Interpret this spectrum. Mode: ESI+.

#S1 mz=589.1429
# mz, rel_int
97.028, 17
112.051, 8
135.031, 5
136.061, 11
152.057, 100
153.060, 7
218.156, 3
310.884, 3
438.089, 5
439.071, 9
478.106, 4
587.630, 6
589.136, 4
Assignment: Ion C19H26N8O12P+, likely [M+H]+ of C19H25N8O12P; structure open. tR 83 s.
Structure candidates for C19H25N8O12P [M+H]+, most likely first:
Nc1ccn(C2OC(COP(=O)(O)OC3C(CO)OC(n4cnc5c(=O)[nH]c(N)nc54)C3O)C(O)C2O)c(=O)n1: 30%
Nc1ccn(C2OC(COP(=O)(O)OCC3OC(n4cnc5c(=O)[nH]c(N)nc54)C(O)C3O)C(O)C2O)c(=O)n1: 9%
Nc1ccn(C2OC(CO)C(OP(=O)(O)OCC3OC(n4cnc5c(=O)[nH]c(N)nc54)C(O)C3O)C2O)c(=O)n1: 8%
Nc1ccn(C2OC(COP(=O)(O)OC3C(O)C(CO)OC3n3cnc4c(=O)[nH]c(N)nc43)C(O)C2O)c(=O)n1: 7%
N=c1ccn(C2OC(CO)C(O)C2OP(=O)(O)OCC2OC(n3cnc4c(O)nc(=N)[nH]c43)C(O)C2O)c(O)n1: 6%
something else: 40%
Annotated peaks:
97.028: C5H5O2+
112.051: C4H6N3O+
135.031: C5H3N4O+
152.057: C5H6N5O+
439.071: C10H16N8O10P+ loss of C9H10O2
589.136: C19H26N8O12P+ (precursor)

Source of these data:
Organism: Mus musculus
Acquired on: Bruker impact HD (Q-TOF)
Preparation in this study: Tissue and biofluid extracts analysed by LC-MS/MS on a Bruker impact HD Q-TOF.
This injection: material: fetal intestine; time: embryonic day 17.5; treatment: saline (vehicle control)
Title: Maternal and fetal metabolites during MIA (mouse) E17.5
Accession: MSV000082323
